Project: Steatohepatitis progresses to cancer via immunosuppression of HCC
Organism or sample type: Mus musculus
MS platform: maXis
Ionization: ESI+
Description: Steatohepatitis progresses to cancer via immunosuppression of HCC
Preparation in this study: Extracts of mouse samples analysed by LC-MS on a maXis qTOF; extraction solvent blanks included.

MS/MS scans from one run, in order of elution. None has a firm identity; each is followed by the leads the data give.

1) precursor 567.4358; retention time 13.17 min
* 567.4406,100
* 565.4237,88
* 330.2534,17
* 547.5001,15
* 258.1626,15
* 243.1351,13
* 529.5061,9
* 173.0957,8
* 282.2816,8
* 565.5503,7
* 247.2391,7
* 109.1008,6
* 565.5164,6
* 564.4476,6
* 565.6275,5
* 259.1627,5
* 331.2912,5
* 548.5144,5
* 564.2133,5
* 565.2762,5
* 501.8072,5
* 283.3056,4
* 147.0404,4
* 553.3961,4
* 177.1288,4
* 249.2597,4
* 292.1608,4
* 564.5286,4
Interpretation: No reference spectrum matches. Tentative formulas, best first: C32H59N2O6+ (score 0.09, explains 55%).

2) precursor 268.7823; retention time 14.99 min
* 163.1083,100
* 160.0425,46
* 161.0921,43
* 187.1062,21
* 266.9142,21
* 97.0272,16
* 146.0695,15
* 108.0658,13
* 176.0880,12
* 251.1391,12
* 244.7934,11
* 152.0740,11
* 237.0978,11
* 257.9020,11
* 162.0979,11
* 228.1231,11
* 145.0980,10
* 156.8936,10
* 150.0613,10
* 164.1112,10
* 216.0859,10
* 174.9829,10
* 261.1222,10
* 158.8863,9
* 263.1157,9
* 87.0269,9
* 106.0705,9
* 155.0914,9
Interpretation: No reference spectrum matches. Formula: undetermined.

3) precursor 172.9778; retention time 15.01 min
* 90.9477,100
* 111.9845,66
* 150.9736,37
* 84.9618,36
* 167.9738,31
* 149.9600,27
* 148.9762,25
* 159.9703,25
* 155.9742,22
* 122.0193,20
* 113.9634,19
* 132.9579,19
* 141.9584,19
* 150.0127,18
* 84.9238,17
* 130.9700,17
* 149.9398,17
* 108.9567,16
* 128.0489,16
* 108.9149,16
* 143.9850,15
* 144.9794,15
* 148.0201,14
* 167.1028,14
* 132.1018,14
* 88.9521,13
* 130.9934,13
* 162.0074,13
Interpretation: Reads as inorganic or metal-containing ion. A better scan would help confirm this.

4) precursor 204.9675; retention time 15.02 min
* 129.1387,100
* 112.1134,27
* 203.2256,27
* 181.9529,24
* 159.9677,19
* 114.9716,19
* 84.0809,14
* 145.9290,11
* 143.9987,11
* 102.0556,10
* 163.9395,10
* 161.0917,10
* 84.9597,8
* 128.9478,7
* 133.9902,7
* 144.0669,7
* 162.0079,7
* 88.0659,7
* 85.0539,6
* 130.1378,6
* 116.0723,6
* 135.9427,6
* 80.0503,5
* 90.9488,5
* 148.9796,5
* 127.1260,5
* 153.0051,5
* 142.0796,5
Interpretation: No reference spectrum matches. Formula: undetermined.

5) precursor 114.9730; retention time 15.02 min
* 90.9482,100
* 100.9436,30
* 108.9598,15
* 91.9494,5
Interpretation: Reads as inorganic or metal-containing ion.

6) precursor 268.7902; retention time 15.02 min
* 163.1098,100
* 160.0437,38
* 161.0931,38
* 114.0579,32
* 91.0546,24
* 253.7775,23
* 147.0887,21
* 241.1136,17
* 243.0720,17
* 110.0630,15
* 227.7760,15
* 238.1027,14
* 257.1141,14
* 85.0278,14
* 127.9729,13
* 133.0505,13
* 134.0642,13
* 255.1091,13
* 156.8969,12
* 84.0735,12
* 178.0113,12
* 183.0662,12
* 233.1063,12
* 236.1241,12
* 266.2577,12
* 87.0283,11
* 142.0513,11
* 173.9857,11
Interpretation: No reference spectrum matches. Formula: undetermined.
